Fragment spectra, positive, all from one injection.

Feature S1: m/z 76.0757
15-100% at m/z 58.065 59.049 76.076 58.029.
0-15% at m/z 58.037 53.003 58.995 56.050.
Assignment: [M+H]+ of C3H9NO; best candidate, uncertain: Alaninol, CC(N)CO. Class: Organonitrogen compounds. Retention 8 s.
Candidates for C3H9NO [M+H]+, with the chance of each: Alaninol, CC(N)CO, p=0.57; 3-Amino-1-propanol, NCCCO, p=0.06; 1-Amino-2-propanol, CC(O)CN, p=0.04; other, p=0.33
Peak assignments: 58.065: C3H8N+ (H2O lost); 59.049: C3H7O+ (NH3 lost); 76.076: C3H10NO+ precursor

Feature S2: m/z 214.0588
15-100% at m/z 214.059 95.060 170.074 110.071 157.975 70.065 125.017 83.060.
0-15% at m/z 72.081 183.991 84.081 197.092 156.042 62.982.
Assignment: Ion formula probably C6H13KN3O3+. The call may need more than this one scan. Retention 18 s.
Candidates for C6H13N3O3 [M+K]+, with the chance of each: Citrulline, NC(=O)NCCCC(N)C(=O)O, p=0.24; other, p=0.76
Peak assignments: 70.065: C4H8N+; 72.081: C4H10N+; 83.060: C4H7N2+; 84.081: C5H10N+; 95.060: C5H7N2+; 110.071: C5H8N3+; 156.042: C5H11KNO2+ (CH2N2O lost); 214.059: C6H13KN3O3+ precursor

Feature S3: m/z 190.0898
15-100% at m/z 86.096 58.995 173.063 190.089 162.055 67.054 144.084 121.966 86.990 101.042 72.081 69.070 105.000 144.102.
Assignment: Ion C8H16NO2S+, likely [M+H]+ of C8H15NO2S; structure open. Class: Carboxylic acids and derivatives. Retention 135 s.
Peak assignments: 58.995: C2H3S+; 67.054: C5H7+; 69.070: C5H9+; 72.081: C4H10N+; 86.096: C5H12N+; 86.990: C3H3OS+; 101.042: C5H9S+ (C3H7NO2 lost); 105.000: C3H5O2S+ (C5H11N lost); 144.084: C7H14NS+ (CH2O2 lost); 144.102: C7H14NO2+ (CH2S lost); 173.063: C8H13O2S+ (NH3 lost); 190.089: C8H16NO2S+ precursor

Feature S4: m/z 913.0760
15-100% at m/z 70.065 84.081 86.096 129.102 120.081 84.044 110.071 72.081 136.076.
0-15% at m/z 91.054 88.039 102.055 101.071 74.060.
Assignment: By mass alone: 136.076 C8H10NO+, 129.102 C6H13N2O+, 120.081 C8H10N+, 110.071 C5H8N3+, 102.055 C4H8NO2+, 101.071 C4H9N2O+, 91.054 C7H7+, 88.039 C3H6NO2+, 86.096 C5H12N+, 84.081 C5H10N+, 84.044 C4H6NO+, 74.060 C3H8NO+, 72.081 C4H10N+, 70.065 C4H8N+. Retention 147 s.

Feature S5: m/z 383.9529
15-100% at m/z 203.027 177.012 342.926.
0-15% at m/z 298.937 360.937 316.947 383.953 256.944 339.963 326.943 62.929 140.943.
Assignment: Reads as inorganic or metal-containing ion. Retention 147 s.

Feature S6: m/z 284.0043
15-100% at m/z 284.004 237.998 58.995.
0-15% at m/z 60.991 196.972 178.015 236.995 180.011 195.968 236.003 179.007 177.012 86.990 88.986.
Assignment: Precursor loses CH2O2 to 237.998. Ranked ion formulas (unconfirmed): C11H10NO4S2+, score 0.45. Retention 158 s.

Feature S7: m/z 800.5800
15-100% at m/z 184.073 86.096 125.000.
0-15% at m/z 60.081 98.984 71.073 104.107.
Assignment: Ion formula probably C44H83NO9P+. Class: Glycerophospholipids. Retention 226 s.
Peak assignments: 60.081: C3H10N+; 86.096: C5H12N+; 98.984: H4O4P+; 125.000: C2H6O4P+; 184.073: C5H15NO4P+

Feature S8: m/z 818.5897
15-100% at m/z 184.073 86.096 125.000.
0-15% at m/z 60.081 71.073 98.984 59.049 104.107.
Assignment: Tentatively the lipid PC 36:2;O2 (C44H84NO10P, [M+H]+). Retention 233 s.
Peak assignments: 60.081: C3H10N+; 86.096: C5H12N+; 125.000: C2H6O4P+; 184.073: C5H15NO4P+

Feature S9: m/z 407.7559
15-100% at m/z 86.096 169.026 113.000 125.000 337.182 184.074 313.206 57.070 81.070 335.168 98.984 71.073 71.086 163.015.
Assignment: By mass alone: 86.096 C5H12N+, 81.070 C6H9+, 71.086 C5H11+, 57.070 C4H9+. Retention 348 s.

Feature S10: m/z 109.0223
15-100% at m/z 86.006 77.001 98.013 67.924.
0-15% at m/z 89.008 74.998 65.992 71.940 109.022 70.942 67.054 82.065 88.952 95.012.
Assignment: Unknown. Retention 352 s.

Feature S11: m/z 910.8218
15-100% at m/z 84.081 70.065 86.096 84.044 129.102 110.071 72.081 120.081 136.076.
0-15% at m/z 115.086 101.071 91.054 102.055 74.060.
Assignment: By mass alone: 136.076 C8H10NO+, 129.102 C6H13N2O+, 120.081 C8H10N+, 115.086 C5H11N2O+, 110.071 C5H8N3+, 102.055 C4H8NO2+, 101.071 C4H9N2O+, 91.054 C7H7+, 86.096 C5H12N+, 84.081 C5H10N+, 84.044 C4H6NO+, 74.060 C3H8NO+, 72.081 C4H10N+, 70.065 C4H8N+. Retention 353 s.

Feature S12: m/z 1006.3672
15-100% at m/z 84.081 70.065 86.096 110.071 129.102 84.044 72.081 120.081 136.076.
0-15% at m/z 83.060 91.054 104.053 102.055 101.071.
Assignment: By mass alone: 136.076 C8H10NO+, 129.102 C6H13N2O+, 120.081 C8H10N+, 110.071 C5H8N3+, 102.055 C4H8NO2+, 101.071 C4H9N2O+, 91.054 C7H7+, 86.096 C5H12N+, 84.081 C5H10N+, 84.044 C4H6NO+, 83.060 C4H7N2+, 72.081 C4H10N+, 70.065 C4H8N+. Retention 366 s.

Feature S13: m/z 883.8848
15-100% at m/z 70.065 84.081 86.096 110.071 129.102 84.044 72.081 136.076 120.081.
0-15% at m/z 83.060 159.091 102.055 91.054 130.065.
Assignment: By mass alone: 159.091 C10H11N2+, 136.076 C8H10NO+, 130.065 C9H8N+, 129.102 C6H13N2O+, 120.081 C8H10N+, 110.071 C5H8N3+, 102.055 C4H8NO2+, 91.054 C7H7+, 86.096 C5H12N+, 84.081 C5H10N+, 84.044 C4H6NO+, 83.060 C4H7N2+, 72.081 C4H10N+, 70.065 C4H8N+. Retention 370 s.

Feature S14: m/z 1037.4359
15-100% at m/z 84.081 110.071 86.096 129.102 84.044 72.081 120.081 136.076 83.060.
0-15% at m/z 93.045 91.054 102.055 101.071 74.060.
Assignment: By mass alone: 136.076 C8H10NO+, 129.102 C6H13N2O+, 120.081 C8H10N+, 110.071 C5H8N3+, 102.055 C4H8NO2+, 101.071 C4H9N2O+, 93.045 C5H5N2+, 91.054 C7H7+, 86.096 C5H12N+, 84.081 C5H10N+, 84.044 C4H6NO+, 83.060 C4H7N2+, 74.060 C3H8NO+, 72.081 C4H10N+. Retention 370 s.

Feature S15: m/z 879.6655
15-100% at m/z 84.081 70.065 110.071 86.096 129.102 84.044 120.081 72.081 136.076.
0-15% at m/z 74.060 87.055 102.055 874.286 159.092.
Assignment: By mass alone: 159.092 C10H11N2+, 136.076 C8H10NO+, 129.102 C6H13N2O+, 120.081 C8H10N+, 110.071 C5H8N3+, 102.055 C4H8NO2+, 87.055 C3H7N2O+, 86.096 C5H12N+, 84.081 C5H10N+, 84.044 C4H6NO+, 74.060 C3H8NO+, 72.081 C4H10N+, 70.065 C4H8N+. Retention 375 s.

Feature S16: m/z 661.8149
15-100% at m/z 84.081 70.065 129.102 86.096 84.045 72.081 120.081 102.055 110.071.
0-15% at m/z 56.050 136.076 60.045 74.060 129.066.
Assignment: By mass alone: 136.076 C8H10NO+, 129.102 C6H13N2O+, 129.066 C5H9N2O2+, 120.081 C8H10N+, 110.071 C5H8N3+, 102.055 C4H8NO2+, 86.096 C5H12N+, 84.081 C5H10N+, 84.045 C4H6NO+, 74.060 C3H8NO+, 72.081 C4H10N+, 70.065 C4H8N+, 60.045 C2H6NO+, 56.050 C3H6N+. Retention 376 s.

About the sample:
Organism: Mus musculus
Acquired on: Q Exactive
Health: healthy
Distance from anus: 15 cm
Method: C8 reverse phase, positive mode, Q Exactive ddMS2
Treatment: uninfected control
Material: small intestine tissue
Setting: ileum
Time: 12 days post infection
Data set: Mice GIMap Small-Intestine Positive
Repository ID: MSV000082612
